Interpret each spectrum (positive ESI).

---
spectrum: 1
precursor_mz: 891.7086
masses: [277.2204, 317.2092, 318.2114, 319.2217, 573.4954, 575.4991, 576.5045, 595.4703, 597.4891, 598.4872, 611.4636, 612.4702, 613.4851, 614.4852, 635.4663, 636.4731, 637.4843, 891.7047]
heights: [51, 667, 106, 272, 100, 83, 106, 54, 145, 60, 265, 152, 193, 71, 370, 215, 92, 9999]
assignment: [null, null, null, null, null, null, null, null, null, null, null, null, "C39H65O5+", "C37H67NaO5+•", "C39H64NaO5+", "C39H65NaO5+•", null, "C55H96NaO7+ precursor"]
Interpretation: Ion formula probably C55H96NaO7+. Retention 727 s.

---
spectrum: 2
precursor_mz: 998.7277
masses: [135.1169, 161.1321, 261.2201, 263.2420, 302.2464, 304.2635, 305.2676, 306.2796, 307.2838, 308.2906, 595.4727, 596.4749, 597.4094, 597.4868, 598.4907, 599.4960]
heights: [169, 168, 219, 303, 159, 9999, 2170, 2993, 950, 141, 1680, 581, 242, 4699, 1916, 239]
assignment: [null, null, null, null, null, "C20H34NO+", null, "C20H36NO+", null, null, null, null, null, null, null, null]
Interpretation: Likely formula C59H100NO9P ([M+H]+, ion C59H101NO9P+). Retention 570 s.
Candidates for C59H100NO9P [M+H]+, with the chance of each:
  CCC=CCC=CCC=CCCCCCCCC(=O)NCCOP(=O)(O)OCC(COC(=O)CCCCCCCC=CCC=CCCCCC)OC(=O)CCCCCCCC=CCC=CCC=CCC 0.10
  something else 0.90

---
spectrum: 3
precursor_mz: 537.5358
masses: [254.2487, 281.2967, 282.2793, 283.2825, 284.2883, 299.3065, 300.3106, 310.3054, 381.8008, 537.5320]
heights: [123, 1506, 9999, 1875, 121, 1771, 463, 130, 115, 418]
assignment: [null, "C18H37N2+", "C18H36NO+", null, null, "C18H39N2O+", null, null, null, "C34H69N2O2+ precursor"]
Interpretation: [M+H]+ of C34H68N2O2; a weak lead is N-[2-(hexadecanoylamino)ethyl]hexadecanamide, CCCCCCCCCCCCCCCC(=O)NCCNC(=O)CCCCCCCCCCCCCCC or something close to it. Retention 716 s.
Candidates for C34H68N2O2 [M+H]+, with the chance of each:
  N-[2-(hexadecanoylamino)ethyl]hexadecanamide, CCCCCCCCCCCCCCCC(=O)NCCNC(=O)CCCCCCCCCCCCCCC 0.68
  something else 0.32

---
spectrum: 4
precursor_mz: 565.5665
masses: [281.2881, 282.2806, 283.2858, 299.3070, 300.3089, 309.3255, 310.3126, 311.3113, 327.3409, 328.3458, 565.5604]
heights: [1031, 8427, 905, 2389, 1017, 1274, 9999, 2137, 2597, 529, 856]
assignment: [null, "C18H36NO+", null, "C18H39N2O+", null, "C20H41N2+", "C20H40NO+", null, null, null, "C36H73N2O2+ precursor"]
Interpretation: [M+H]+ of C36H72N2O2; probably N-[2-(hexadecanoylamino)ethyl]octadecanamide, CCCCCCCCCCCCCCCCCC(=O)NCCNC(=O)CCCCCCCCCCCCCCC or a near isomer. Class: Fatty Acyls. Retention 780 s.
Candidates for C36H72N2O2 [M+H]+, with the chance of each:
  N-[2-(hexadecanoylamino)ethyl]octadecanamide, CCCCCCCCCCCCCCCCCC(=O)NCCNC(=O)CCCCCCCCCCCCCCC 0.73
  something else 0.27

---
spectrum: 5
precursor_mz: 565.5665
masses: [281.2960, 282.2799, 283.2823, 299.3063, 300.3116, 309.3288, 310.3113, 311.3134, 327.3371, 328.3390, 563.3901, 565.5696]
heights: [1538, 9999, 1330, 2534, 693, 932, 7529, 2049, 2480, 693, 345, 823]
assignment: ["C18H37N2+", "C18H36NO+", null, "C18H39N2O+", null, null, "C20H40NO+", null, "C20H43N2O+", null, null, "C36H73N2O2+ precursor"]
Interpretation: [M+H]+ of C36H72N2O2; probably N-[2-(hexadecanoylamino)ethyl]octadecanamide, CCCCCCCCCCCCCCCCCC(=O)NCCNC(=O)CCCCCCCCCCCCCCC or a near isomer. Retention 780 s.
Candidates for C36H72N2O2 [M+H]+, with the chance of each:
  N-[2-(hexadecanoylamino)ethyl]octadecanamide, CCCCCCCCCCCCCCCCCC(=O)NCCNC(=O)CCCCCCCCCCCCCCC 0.73
  something else 0.27

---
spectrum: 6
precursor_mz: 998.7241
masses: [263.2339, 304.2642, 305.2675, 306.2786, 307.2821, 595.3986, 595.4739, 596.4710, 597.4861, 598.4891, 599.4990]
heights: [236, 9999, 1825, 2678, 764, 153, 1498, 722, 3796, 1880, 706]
assignment: [null, "C20H34NO+", null, "C20H36NO+", null, null, null, null, null, null, null]
Interpretation: Likely formula C59H100NO9P ([M+H]+, ion C59H101NO9P+). Retention 574 s.
Candidates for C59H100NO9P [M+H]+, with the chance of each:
  CCC=CCC=CCC=CCCCCCCCC(=O)NCCOP(=O)(O)OCC(COC(=O)CCCCCCCC=CCC=CCCCCC)OC(=O)CCCCCCCC=CCC=CCC=CCC 0.10
  something else 0.90

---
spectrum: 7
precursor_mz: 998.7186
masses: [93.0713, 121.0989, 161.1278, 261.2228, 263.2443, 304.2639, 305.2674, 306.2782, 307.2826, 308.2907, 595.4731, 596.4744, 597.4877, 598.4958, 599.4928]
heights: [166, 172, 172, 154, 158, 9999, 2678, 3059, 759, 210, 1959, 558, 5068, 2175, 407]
assignment: [null, null, null, null, null, "C20H34NO+", null, "C20H36NO+", null, null, null, null, null, null, null]
Interpretation: Likely formula C59H100NO9P ([M+H]+, ion C59H101NO9P+). Retention 572 s.
Candidates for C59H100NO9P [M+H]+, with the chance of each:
  CCC=CCC=CCC=CCCCCCCCC(=O)NCCOP(=O)(O)OCC(COC(=O)CCCCCCCC=CCC=CCCCCC)OC(=O)CCCCCCCC=CCC=CCC=CCC 0.10
  something else 0.90

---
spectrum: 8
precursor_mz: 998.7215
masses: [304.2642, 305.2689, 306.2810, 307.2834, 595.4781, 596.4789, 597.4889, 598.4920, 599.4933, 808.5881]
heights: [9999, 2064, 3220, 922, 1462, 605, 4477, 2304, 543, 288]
assignment: ["C20H34NO+", null, "C20H36NO+", null, null, null, null, "C35H69NO4P+", null, null]
Interpretation: Likely formula C59H100NO9P ([M+H]+, ion C59H101NO9P+). Retention 542 s.
Candidates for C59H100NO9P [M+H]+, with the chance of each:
  CCC=CCC=CCC=CCCCCCCCC(=O)NCCOP(=O)(O)OCC(COC(=O)CCCCCCCC=CCC=CCCCCC)OC(=O)CCCCCCCC=CCC=CCC=CCC 0.10
  something else 0.90

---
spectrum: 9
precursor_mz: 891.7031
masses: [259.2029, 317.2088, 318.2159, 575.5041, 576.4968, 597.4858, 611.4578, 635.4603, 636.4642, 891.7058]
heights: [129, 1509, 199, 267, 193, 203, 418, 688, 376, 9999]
assignment: ["C16H28NaO+", null, null, null, null, null, null, "C39H64NaO5+", null, "C55H96NaO7+ precursor"]
Interpretation: Ion formula probably C55H96NaO7+. Retention 746 s.

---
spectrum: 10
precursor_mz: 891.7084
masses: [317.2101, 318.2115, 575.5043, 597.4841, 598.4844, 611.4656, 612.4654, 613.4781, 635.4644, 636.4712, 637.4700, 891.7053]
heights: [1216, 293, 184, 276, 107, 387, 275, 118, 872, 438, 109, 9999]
assignment: [null, null, null, null, null, null, null, null, "C39H64NaO5+", "C39H65NaO5+•", null, "C55H96NaO7+ precursor"]
Interpretation: Ion formula probably C55H96NaO7+. Retention 744 s.

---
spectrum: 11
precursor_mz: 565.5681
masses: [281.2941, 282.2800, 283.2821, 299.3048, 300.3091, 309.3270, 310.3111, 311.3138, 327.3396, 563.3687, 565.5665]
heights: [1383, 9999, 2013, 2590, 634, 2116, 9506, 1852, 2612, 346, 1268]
assignment: ["C18H37N2+", "C18H36NO+", null, "C18H39N2O+", null, "C20H41N2+", "C20H40NO+", null, null, null, "C36H73N2O2+ precursor"]
Interpretation: [M+H]+ of C36H72N2O2; probably N-[2-(hexadecanoylamino)ethyl]octadecanamide, CCCCCCCCCCCCCCCCCC(=O)NCCNC(=O)CCCCCCCCCCCCCCC or a near isomer. Retention 785 s.
Candidates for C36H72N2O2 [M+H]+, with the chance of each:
  N-[2-(hexadecanoylamino)ethyl]octadecanamide, CCCCCCCCCCCCCCCCCC(=O)NCCNC(=O)CCCCCCCCCCCCCCC 0.73
  something else 0.27

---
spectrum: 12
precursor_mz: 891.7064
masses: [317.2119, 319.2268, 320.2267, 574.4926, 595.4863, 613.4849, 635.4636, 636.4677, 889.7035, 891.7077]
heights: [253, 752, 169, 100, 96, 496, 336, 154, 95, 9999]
assignment: ["C20H29O3+", "C20H31O3+", null, null, "C34H68NaO6+", "C39H65O5+", "C39H64NaO5+", null, null, null]
Interpretation: Ion formula probably C55H96NaO7+. Retention 715 s.

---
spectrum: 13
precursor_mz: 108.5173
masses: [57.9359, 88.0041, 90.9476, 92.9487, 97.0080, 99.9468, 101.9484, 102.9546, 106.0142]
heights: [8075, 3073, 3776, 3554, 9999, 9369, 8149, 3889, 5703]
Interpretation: Reads as inorganic or metal-containing ion. This scan alone may not settle the call. Retention 794 s.

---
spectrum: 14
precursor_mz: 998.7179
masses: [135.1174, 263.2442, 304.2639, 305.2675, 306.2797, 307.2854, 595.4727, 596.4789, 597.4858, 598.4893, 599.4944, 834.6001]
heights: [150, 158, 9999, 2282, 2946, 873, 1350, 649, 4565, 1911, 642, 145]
assignment: [null, null, "C20H34NO+", null, "C20H36NO+", null, null, null, null, null, null, null]
Interpretation: Likely formula C59H100NO9P ([M+H]+, ion C59H101NO9P+). Retention 581 s.
Candidates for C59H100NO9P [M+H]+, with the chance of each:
  CCC=CCC=CCC=CCCCCCCCC(=O)NCCOP(=O)(O)OCC(COC(=O)CCCCCCCC=CCC=CCCCCC)OC(=O)CCCCCCCC=CCC=CCC=CCC 0.10
  something else 0.90

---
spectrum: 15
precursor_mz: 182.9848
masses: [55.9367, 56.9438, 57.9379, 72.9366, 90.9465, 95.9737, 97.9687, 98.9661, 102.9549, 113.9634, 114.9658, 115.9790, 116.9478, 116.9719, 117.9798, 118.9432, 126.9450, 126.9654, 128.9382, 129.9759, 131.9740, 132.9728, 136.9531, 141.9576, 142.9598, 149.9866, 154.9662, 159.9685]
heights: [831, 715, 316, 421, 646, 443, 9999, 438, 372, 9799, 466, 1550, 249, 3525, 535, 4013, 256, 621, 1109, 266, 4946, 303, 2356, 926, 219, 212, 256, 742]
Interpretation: Reads as inorganic or metal-containing ion. Retention 801 s.

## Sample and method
Mass spectrometer: maXis
Sample: run type: blank; method: C18 RP-UHPLC, positive mode, maXis Impact
Data set: GFOP - Food - Plate20 fruit/veg
